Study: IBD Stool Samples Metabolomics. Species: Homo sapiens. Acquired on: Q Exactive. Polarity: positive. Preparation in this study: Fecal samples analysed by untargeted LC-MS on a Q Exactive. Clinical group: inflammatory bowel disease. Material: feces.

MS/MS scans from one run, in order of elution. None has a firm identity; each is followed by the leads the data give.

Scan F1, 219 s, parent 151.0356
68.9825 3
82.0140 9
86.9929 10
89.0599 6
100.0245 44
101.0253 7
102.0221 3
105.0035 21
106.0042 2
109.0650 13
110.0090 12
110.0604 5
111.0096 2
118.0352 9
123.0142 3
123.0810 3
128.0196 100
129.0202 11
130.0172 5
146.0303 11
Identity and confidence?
Likely magnesium adduct ion: MgC5H7N2O2+.

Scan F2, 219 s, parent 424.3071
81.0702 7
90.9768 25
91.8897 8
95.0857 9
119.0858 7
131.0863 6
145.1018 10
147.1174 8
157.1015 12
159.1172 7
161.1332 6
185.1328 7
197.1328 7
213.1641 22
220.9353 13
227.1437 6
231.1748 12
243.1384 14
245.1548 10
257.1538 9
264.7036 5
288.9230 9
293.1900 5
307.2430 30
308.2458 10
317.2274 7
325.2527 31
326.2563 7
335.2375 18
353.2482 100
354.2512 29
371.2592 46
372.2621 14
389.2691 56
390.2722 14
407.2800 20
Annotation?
Tentatively 3-alpha-7-beta-12-keto, CC(CCC(=O)O)C1CCC2C3C(O)CC4CC(O)CCC4(C)C3CC(=O)C12C (C24H38O5, [M+NH4]+).
Chance of each structure for C24H38O5 [M+NH4]+: 3-alpha-7-beta-12-keto, CC(CCC(=O)O)C1CCC2C3C(O)CC4CC(O)CCC4(C)C3CC(=O)C12C: 0.58; none of these: 0.42
Annotated peaks: 81.0702 C6H9+; 95.0857 C7H11+; 119.0858 C9H11+; 131.0863 C10H11+; 145.1018 C11H13+; 147.1174 C11H15+; 157.1015 C12H13+; 159.1172 C12H15+; 161.1332 C12H17+; 185.1328 C14H17+; 197.1328 C15H17+; 213.1641 C16H21+; 227.1437 C16H19O+ (loss of C8H23NO4); 231.1748 C16H23O+ (loss of C8H19NO4); 293.1900 C21H25O+ (loss of C3H17NO4); 307.2430 C23H31+ (loss of CH11NO5); 325.2527 C23H33O+ (loss of CH9NO4); 335.2375 C24H31O+ (loss of H11NO4); 353.2482 C24H33O2+ (loss of H9NO3); 371.2592 C24H35O3+ (loss of 2 H2O + NH3); 389.2691 C24H37O4+ (loss of H2O + NH3); 407.2800 C24H39O5+ (loss of NH3)

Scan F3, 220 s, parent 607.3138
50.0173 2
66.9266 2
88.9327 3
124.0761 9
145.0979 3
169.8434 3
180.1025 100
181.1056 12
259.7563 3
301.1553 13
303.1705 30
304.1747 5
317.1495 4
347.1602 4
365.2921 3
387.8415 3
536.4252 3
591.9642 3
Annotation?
Likely formula C33H42N4O7 ([M+H]+, ion C33H43N4O7+).
Annotated peaks: 124.0761 C7H10NO+; 180.1025 C10H14NO2+; 301.1553 C17H21N2O3+; 303.1705 C17H23N2O3+; 317.1495 C17H21N2O4+; 347.1602 C18H23N2O5+

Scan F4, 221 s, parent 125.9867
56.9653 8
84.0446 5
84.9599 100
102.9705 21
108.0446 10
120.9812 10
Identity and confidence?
Likely calcium adduct ion: CaC3H4NO2+.

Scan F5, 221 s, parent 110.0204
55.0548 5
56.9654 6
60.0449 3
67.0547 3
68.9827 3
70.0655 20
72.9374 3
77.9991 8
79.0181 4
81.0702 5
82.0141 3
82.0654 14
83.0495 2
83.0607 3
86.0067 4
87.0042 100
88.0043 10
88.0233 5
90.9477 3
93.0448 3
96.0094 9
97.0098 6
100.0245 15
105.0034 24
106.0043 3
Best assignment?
Likely magnesium adduct ion: MgC2H4N3O+.

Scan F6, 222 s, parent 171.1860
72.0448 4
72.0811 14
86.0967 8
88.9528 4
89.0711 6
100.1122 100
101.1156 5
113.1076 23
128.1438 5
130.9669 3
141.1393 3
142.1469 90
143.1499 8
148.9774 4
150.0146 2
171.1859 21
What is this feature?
Likely formula C10H22N2 ([M+H]+, ion C10H23N2+).
Chance of each structure for C10H22N2 [M+H]+: N,N,N',N'-tetraethylethene-1,2-diamine, CCN(C=CN(CC)CC)CC: 0.17; none of these: 0.83
Annotated peaks: 72.0811 C4H10N+ (loss of C6H13N); 86.0967 C5H12N+ (loss of C5H11N); 100.1122 C6H14N+ (loss of C4H9N); 113.1076 C6H13N2+ (loss of C4H10); 128.1438 C8H18N+ (loss of C2H5N); 171.1859 C10H23N2+ (precursor)

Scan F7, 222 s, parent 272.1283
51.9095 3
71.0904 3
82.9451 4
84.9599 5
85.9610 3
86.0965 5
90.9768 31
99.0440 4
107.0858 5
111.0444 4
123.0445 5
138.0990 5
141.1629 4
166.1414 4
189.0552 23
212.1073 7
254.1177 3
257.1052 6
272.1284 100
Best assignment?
Tentative composition C16H18NO3+.
Annotated peaks: 86.0965 C5H12N+ (loss of C11H6O3); 99.0440 C5H7O2+ (loss of C11H11NO); 107.0858 C8H11+ (loss of C8H7NO3); 111.0444 C6H7O2+ (loss of C10H11NO); 123.0445 C7H7O2+ (loss of C9H11NO); 189.0552 C11H9O3+ (loss of C5H9N); 212.1073 C14H14NO+ (loss of C2H4O2); 254.1177 C16H16NO2+ (loss of H2O); 257.1052 C15H15NO3+•; 272.1284 C16H18NO3+ (precursor)

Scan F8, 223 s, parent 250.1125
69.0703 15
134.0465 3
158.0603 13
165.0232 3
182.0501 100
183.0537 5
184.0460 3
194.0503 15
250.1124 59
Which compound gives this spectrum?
Tentatively N-(3-methylbut-2-enyl)-2-methylsulfanyl-7H-purin-6-amine, CSc1nc(NCC=C(C)C)c2[nH]cnc2n1 (C11H15N5S, [M+H]+).
Chance of each structure for C11H15N5S [M+H]+: N-(3-methylbut-2-enyl)-2-methylsulfanyl-7H-purin-6-amine, CSc1nc(NCC=C(C)C)c2[nH]cnc2n1: 0.62; none of these: 0.38
Annotated peaks: 69.0703 C5H9+ (loss of C6H7N5S); 182.0501 C6H8N5S+ (loss of C5H8); 194.0503 C7H8N5S+ (loss of C4H8); 250.1124 C11H16N5S+ (precursor)

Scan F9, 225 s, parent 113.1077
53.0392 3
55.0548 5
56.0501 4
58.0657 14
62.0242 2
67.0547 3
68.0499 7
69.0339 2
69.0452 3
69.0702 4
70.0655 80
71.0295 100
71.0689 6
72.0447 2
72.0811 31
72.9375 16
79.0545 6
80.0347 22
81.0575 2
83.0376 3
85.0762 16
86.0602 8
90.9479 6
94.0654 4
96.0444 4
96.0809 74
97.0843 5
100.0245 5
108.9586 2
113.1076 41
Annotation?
The ion is C6H13N2+.
Annotated peaks: 55.0548 C4H7+ (loss of C2H6N2); 56.0501 C3H6N+ (loss of C3H7N); 58.0657 C3H8N+ (loss of C3H5N); 68.0499 C4H6N+ (loss of C2H7N); 69.0702 C5H9+ (loss of CH4N2); 70.0655 C4H8N+ (loss of C2H5N); 72.0811 C4H10N+ (loss of C2H3N); 85.0762 C4H9N2+ (loss of C2H4); 96.0809 C6H10N+ (loss of NH3); 113.1076 C6H13N2+ (precursor)

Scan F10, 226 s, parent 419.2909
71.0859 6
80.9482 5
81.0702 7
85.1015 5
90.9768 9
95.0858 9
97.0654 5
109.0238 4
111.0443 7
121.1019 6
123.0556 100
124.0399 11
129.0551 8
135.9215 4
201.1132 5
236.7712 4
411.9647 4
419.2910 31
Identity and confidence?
Tentative composition C24H39N2O4+. This scan alone may not settle the call.
Annotated peaks: 71.0859 C5H11+; 81.0702 C6H9+; 85.1015 C6H13+; 95.0858 C7H11+; 97.0654 C6H9O+; 111.0443 C6H7O2+; 121.1019 C9H13+; 123.0556 C6H7N2O+; 124.0399 C6H6NO2+; 129.0551 C6H9O3+; 201.1132 C10H17O4+; 419.2910 C24H39N2O4+ (precursor)

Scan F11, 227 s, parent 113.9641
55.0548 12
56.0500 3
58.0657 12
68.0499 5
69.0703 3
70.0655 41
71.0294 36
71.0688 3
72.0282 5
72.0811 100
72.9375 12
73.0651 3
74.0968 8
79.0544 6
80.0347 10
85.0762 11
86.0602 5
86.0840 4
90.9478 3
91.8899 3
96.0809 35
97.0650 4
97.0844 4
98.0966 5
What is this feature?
Not annotated.

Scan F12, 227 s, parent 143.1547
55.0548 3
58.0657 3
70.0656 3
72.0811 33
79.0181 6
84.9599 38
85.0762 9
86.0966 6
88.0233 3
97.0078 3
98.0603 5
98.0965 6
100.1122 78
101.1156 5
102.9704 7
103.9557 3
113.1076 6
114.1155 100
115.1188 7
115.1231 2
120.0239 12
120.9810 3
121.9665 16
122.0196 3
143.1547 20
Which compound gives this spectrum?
Likely formula C8H18N2 ([M+H]+, ion C8H19N2+).
Annotated peaks: 72.0811 C4H10N+ (loss of C4H9N); 85.0762 C4H9N2+ (loss of C4H10); 86.0966 C5H12N+ (loss of C3H7N); 98.0965 C6H12N+ (loss of C2H7N); 100.1122 C6H14N+ (loss of C2H5N); 113.1076 C6H13N2+ (loss of C2H6); 143.1547 C8H19N2+ (precursor)

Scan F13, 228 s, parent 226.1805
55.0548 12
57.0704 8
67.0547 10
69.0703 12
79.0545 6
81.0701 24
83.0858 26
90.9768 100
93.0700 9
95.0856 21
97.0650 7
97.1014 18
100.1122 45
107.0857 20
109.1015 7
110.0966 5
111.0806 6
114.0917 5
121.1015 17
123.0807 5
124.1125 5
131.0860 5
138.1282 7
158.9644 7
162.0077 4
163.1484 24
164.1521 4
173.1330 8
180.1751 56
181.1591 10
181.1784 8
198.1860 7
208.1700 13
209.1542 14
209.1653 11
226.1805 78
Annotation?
Tentative composition C13H24NO2+.
Annotated peaks: 55.0548 C4H7+ (loss of C9H17NO2); 57.0704 C4H9+ (loss of C9H15NO2); 67.0547 C5H7+ (loss of C8H17NO2); 69.0703 C5H9+ (loss of C8H15NO2); 79.0545 C6H7+ (loss of C7H17NO2); 81.0701 C6H9+ (loss of C7H15NO2); 83.0858 C6H11+ (loss of C7H13NO2); 93.0700 C7H9+ (loss of C6H15NO2); 95.0856 C7H11+ (loss of C6H13NO2); 97.0650 C6H9O+ (loss of C7H15NO); 97.1014 C7H13+ (loss of C6H11NO2); 100.1122 C6H14N+ (loss of C7H10O2); 107.0857 C8H11+ (loss of C5H13NO2); 109.1015 C8H13+ (loss of C5H11NO2); 110.0966 C7H12N+ (loss of C6H12O2); 111.0806 C7H11O+ (loss of C6H13NO); 114.0917 C6H12NO+ (loss of C7H12O); 121.1015 C9H13+ (loss of C4H11NO2); 123.0807 C8H11O+ (loss of C5H13NO); 124.1125 C8H14N+ (loss of C5H10O2); 131.0860 C10H11+ (loss of C3H13NO2); 138.1282 C9H16N+ (loss of C4H8O2); 163.1484 C12H19+ (loss of CH5NO2); 173.1330 C13H17+ (loss of 2 H2O + NH3); 180.1751 C12H22N+ (loss of CH2O2); 181.1591 C12H21O+ (loss of CH3NO); 198.1860 C12H24NO+ (loss of CO); 208.1700 C13H22NO+ (loss of H2O); 209.1542 C13H21O2+ (loss of NH3); 226.1805 C13H24NO2+ (precursor)

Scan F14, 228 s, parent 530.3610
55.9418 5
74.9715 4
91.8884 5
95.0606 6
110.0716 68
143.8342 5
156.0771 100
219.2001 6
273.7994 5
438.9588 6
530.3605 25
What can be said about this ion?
[M+H]+ of C30H47N3O5; probably His-CDCA, CC(CCC(=O)NC(Cc1cnc[nH]1)C(=O)O)C1CCC2C3C(O)CC4CC(O)CCC4(C)C3CCC12C or a near isomer. Likely class: Steroids and steroid derivatives.
Annotated peaks: 95.0606 C5H7N2+; 110.0716 C5H8N3+; 156.0771 C6H10N3O2+; 530.3605 C30H48N3O5+ (precursor)

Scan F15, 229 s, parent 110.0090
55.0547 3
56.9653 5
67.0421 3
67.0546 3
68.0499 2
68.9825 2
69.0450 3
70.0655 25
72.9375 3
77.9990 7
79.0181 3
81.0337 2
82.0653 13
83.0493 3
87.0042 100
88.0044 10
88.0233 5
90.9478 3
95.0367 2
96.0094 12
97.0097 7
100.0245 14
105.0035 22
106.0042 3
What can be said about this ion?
Likely magnesium adduct ion: MgC3H4NO2+.

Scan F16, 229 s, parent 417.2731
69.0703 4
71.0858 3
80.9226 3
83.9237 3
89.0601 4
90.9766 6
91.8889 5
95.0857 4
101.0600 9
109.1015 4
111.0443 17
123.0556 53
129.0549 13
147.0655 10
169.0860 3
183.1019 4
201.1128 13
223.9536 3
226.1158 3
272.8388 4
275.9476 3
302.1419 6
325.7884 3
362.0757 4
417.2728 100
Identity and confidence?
Likely formula C22H38N2O4 ([M+Na]+, ion C22H38N2NaO4+). Another ion of the same compound would help confirm this.
Annotated peaks: 69.0703 C5H9+; 71.0858 C5H11+; 95.0857 C7H11+; 101.0600 C5H9O2+; 109.1015 C8H13+; 111.0443 C6H7O2+; 123.0556 C6H7N2O+; 129.0549 C6H9O3+; 147.0655 C6H11O4+; 169.0860 C9H13O3+; 183.1019 C10H15O3+; 201.1128 C10H17O4+; 417.2728 C22H38N2NaO4+ (precursor)
